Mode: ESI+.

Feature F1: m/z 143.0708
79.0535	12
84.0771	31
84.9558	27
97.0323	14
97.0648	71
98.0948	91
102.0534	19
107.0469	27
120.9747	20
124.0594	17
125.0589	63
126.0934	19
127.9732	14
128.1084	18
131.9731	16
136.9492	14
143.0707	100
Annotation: Ion formula probably C7H11O3+. This scan alone may not settle the call. Eluted at 33 s.

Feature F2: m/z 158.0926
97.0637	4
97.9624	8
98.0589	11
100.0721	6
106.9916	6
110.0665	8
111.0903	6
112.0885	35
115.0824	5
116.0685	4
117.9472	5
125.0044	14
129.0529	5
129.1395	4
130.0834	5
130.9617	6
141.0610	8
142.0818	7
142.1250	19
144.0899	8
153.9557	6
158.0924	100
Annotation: Ion formula probably C6H12N3O2+. The call may need more than this one scan. Eluted at 33 s.

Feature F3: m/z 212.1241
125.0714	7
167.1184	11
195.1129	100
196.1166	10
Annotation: No annotation. Eluted at 34 s.

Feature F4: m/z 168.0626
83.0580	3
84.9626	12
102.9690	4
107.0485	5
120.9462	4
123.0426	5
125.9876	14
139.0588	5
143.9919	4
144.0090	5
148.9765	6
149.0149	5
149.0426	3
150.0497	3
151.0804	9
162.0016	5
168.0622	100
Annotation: Ion formula probably C6H11NNaO3+. Another ion of the same compound would help confirm this. Eluted at 45 s.

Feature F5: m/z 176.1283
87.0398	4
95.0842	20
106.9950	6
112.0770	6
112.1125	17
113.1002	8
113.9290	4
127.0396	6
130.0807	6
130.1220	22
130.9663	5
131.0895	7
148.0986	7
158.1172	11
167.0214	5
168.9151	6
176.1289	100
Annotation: Ion C8H18NO3+, likely [M+H]+ of C8H17NO3; structure open. Eluted at 46 s.

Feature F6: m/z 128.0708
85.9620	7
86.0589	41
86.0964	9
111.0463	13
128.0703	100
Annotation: Ion formula probably C6H10NO2+. Eluted at 47 s.

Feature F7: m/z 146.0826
85.0270	3
86.0588	20
90.0547	57	C3H8NO2+ (loss of C3H4O)
112.0312	4
128.0482	4
128.0702	100	C6H10NO2+ (loss of H2O)
128.1002	4
129.0709	5
146.0816	40	C6H12NO3+ (precursor)
Annotation: Ion C6H12NO3+, likely [M+H]+ of C6H11NO3; structure open. Eluted at 50 s.

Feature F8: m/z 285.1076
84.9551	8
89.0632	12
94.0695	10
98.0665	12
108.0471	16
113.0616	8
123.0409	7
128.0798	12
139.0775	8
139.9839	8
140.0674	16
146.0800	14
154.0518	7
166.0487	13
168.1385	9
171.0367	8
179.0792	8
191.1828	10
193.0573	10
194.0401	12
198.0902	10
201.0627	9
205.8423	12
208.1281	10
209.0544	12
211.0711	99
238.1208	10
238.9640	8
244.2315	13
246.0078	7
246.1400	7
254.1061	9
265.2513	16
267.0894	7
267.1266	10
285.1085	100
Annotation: The ion is C12H17N2O6+. This scan alone may not settle the call. Eluted at 52 s.

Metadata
Species: Homo sapiens
Mass spectrometer: maXis impact HD
Run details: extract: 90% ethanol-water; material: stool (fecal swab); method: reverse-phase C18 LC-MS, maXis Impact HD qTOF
Title: American Gut Phase 1 - Metabolomics
Tags: human, stool, fecal, metabolome
